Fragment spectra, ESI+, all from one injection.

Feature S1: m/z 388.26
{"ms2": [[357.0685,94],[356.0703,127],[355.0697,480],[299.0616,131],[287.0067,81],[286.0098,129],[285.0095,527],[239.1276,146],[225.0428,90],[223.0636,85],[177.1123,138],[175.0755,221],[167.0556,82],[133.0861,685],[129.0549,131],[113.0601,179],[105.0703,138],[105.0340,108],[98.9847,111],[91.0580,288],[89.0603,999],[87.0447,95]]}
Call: Reads as siloxane background ion. A better scan would help confirm this. Estimated probability 0.93. RT 8.0 min.

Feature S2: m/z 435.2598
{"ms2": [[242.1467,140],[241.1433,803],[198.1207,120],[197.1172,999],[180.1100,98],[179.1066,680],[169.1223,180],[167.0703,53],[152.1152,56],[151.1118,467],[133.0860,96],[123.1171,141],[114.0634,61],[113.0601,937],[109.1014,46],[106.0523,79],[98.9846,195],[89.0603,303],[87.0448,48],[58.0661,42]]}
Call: Low-mass fragments fit 123.1171 C9H15+, 113.0601 C6H9O2+, 89.0603 C4H9O2+. Commonly read as 89.0603 (polyethylene glycol unit), though other structures fit. No confident formula. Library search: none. RT 8.1 min.

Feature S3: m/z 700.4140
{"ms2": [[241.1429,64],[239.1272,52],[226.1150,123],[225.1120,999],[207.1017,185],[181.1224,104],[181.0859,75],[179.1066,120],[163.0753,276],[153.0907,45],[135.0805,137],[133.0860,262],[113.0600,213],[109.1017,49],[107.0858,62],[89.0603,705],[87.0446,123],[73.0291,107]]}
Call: Low-mass fragments fit 113.0600 C6H9O2+, 107.0858 C8H11+, 89.0603 C4H9O2+, 87.0446 C4H7O2+, 73.0291 C3H5O2+. Commonly read as 89.0603 (polyethylene glycol unit), though other structures fit. No confident formula. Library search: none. RT 8.1 min.

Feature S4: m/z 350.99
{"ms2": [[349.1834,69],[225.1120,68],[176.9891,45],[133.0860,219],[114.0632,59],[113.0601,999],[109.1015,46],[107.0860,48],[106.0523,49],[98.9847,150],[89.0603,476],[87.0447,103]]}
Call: Low-mass fragments fit 113.0601 C6H9O2+, 89.0603 C4H9O2+, 87.0447 C4H7O2+. Commonly read as 89.0603 (polyethylene glycol unit), though other structures fit. No confident formula. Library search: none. RT 8.1 min.

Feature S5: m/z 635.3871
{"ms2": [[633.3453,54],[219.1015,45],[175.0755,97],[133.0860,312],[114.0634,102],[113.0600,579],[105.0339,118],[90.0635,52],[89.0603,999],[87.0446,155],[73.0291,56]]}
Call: Low-mass fragments fit 113.0600 C6H9O2+, 89.0603 C4H9O2+, 87.0446 C4H7O2+, 73.0291 C3H5O2+. Commonly read as 89.0603 (polyethylene glycol unit), though other structures fit. No confident formula. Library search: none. RT 8.1 min.

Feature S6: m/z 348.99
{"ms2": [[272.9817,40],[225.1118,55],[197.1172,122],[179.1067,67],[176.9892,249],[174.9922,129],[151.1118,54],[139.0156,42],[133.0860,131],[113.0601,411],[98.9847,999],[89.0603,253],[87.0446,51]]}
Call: Low-mass fragments fit 113.0601 C6H9O2+, 89.0603 C4H9O2+, 87.0446 C4H7O2+. Commonly read as 89.0603 (polyethylene glycol unit), though other structures fit. No confident formula. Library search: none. RT 8.2 min.

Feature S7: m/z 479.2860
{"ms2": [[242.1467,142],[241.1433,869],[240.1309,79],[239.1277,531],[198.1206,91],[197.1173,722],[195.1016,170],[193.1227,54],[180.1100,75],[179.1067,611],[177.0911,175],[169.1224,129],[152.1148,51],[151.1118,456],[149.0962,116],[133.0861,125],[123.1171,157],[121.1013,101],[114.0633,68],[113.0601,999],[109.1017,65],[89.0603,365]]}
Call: Low-mass fragments fit 123.1171 C9H15+, 121.1013 C9H13+, 113.0601 C6H9O2+, 109.1017 C8H13+, 89.0603 C4H9O2+. Commonly read as 89.0603 (polyethylene glycol unit), though other structures fit. No confident formula. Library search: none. RT 8.2 min.

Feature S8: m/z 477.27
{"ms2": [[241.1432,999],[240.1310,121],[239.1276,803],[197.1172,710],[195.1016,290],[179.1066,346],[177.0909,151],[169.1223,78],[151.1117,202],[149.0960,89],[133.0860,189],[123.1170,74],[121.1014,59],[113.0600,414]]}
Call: Low-mass fragments fit 123.1170 C9H15+, 121.1014 C9H13+, 113.0600 C6H9O2+. No confident formula. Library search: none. RT 8.2 min.

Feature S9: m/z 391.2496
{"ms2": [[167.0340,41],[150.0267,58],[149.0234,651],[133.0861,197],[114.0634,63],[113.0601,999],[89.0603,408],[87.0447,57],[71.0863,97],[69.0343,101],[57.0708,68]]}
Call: Low-mass fragments fit 113.0601 C6H9O2+, 89.0603 C4H9O2+, 87.0447 C4H7O2+, 71.0863 C5H11+, 69.0343 C4H5O+, 57.0708 C4H9+. Commonly read as 89.0603 (polyethylene glycol unit), though other structures fit. No confident formula. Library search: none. RT 8.2 min.

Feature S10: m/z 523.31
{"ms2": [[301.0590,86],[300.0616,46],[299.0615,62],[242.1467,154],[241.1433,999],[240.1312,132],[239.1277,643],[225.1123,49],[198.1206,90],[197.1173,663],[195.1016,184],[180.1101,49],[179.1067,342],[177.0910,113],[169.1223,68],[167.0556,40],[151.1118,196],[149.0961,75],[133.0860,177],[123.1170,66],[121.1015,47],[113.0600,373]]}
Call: Low-mass fragments fit 123.1170 C9H15+, 113.0600 C6H9O2+. No confident formula. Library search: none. RT 8.2 min.

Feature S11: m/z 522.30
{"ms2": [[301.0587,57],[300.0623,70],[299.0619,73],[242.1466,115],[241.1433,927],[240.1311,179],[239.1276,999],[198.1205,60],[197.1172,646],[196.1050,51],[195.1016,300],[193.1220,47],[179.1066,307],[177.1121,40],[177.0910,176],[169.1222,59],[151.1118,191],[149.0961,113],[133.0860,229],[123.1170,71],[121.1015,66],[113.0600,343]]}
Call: Low-mass fragments fit 123.1170 C9H15+, 121.1015 C9H13+, 113.0600 C6H9O2+. No confident formula. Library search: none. RT 8.4 min.

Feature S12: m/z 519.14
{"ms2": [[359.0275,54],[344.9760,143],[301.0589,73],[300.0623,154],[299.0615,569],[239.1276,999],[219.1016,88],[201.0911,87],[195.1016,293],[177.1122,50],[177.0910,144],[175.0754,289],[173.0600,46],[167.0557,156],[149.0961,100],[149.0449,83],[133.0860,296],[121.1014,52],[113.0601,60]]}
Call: Reads as siloxane background ion. A better scan would help confirm this. Estimated probability 0.93. RT 8.4 min.

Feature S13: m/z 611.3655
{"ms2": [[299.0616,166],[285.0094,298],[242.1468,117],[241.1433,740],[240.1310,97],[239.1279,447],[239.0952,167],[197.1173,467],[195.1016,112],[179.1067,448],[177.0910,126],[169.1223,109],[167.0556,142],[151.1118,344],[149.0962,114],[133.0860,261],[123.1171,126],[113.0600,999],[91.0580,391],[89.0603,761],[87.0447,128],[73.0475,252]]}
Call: Low-mass fragments fit 123.1171 C9H15+, 113.0600 C6H9O2+, 89.0603 C4H9O2+, 87.0447 C4H7O2+. Commonly read as 89.0603 (polyethylene glycol unit), though other structures fit. No confident formula. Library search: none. RT 8.4 min.

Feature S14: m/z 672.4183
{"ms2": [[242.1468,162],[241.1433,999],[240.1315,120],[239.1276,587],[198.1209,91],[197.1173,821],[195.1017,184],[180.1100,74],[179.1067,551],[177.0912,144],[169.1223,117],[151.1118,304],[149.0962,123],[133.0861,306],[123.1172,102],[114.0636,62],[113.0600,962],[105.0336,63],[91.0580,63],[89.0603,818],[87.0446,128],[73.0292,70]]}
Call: Low-mass fragments fit 123.1172 C9H15+, 113.0600 C6H9O2+, 105.0336 C7H5O+, 89.0603 C4H9O2+, 87.0446 C4H7O2+, 73.0292 C3H5O2+. Commonly read as 89.0603 (polyethylene glycol unit), though other structures fit. No confident formula. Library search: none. RT 8.5 min.

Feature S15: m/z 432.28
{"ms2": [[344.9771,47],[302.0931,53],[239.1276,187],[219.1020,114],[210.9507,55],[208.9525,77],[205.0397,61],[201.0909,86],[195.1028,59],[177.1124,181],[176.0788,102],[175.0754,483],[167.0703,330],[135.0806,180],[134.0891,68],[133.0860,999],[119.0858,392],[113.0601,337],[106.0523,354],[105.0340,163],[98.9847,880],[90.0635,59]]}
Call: Low-mass fragments fit 119.0858 C9H11+, 113.0601 C6H9O2+. No confident formula. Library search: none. RT 8.5 min.

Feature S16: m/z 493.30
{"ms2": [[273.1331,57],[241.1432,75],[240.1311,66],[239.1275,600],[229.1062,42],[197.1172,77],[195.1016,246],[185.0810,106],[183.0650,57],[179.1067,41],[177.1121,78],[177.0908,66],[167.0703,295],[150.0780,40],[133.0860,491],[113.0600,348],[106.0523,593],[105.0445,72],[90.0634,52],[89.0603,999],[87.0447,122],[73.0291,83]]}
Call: Low-mass fragments fit 113.0600 C6H9O2+, 89.0603 C4H9O2+, 87.0447 C4H7O2+, 73.0291 C3H5O2+. Commonly read as 89.0603 (polyethylene glycol unit), though other structures fit. No confident formula. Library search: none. RT 8.5 min.

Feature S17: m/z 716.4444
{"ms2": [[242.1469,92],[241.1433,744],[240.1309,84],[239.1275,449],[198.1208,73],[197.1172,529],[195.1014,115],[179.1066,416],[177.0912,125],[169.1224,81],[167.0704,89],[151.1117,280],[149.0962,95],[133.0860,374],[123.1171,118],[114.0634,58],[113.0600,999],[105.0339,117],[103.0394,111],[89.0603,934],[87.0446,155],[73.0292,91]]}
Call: Low-mass fragments fit 123.1171 C9H15+, 113.0600 C6H9O2+, 103.0394 C4H7O3+, 89.0603 C4H9O2+, 87.0446 C4H7O2+, 73.0292 C3H5O2+. Commonly read as 89.0603 (polyethylene glycol unit), though other structures fit. No confident formula. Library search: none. RT 8.5 min.

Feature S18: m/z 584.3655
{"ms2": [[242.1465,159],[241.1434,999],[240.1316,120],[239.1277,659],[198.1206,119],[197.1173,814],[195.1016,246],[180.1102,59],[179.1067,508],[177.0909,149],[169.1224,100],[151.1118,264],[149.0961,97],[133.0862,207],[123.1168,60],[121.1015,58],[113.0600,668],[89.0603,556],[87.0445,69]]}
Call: Low-mass fragments fit 121.1015 C9H13+, 113.0600 C6H9O2+, 89.0603 C4H9O2+, 87.0445 C4H7O2+. Commonly read as 89.0603 (polyethylene glycol unit), though other structures fit. No confident formula. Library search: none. RT 8.5 min.

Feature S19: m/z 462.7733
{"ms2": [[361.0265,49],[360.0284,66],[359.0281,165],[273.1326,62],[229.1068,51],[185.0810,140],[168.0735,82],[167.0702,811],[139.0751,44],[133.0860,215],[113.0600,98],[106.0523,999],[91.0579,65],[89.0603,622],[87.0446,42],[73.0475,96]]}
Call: Low-mass fragments fit 113.0600 C6H9O2+, 89.0603 C4H9O2+. Commonly read as 89.0603 (polyethylene glycol unit), though other structures fit. No confident formula. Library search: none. RT 8.5 min.

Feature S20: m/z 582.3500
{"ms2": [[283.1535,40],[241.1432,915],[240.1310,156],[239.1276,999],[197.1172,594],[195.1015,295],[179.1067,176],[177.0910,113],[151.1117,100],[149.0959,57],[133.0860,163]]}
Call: No confident formula. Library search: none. RT 8.5 min.

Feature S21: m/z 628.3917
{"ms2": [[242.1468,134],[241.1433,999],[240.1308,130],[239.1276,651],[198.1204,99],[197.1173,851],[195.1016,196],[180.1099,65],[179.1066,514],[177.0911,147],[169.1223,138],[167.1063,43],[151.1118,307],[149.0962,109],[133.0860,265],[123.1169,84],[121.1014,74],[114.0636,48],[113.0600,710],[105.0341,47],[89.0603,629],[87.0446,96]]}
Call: Low-mass fragments fit 121.1014 C9H13+, 113.0600 C6H9O2+, 89.0603 C4H9O2+, 87.0446 C4H7O2+. Commonly read as 89.0603 (polyethylene glycol unit), though other structures fit. No confident formula. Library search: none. RT 8.5 min.

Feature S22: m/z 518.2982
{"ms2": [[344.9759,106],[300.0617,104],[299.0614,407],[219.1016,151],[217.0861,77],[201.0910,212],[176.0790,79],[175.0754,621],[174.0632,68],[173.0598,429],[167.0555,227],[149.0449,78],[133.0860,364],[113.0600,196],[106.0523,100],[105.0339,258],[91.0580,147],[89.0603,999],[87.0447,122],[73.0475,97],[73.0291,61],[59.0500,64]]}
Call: Reads as siloxane background ion. A better scan would help confirm this. Estimated probability 0.91. RT 8.5 min.

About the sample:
Species: Theonella swinhoei
Instrument: Q Exactive
Preparation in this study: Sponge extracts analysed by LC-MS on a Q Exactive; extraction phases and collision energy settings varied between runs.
Title: Theonella swinhoei (white chemotype)
MassIVE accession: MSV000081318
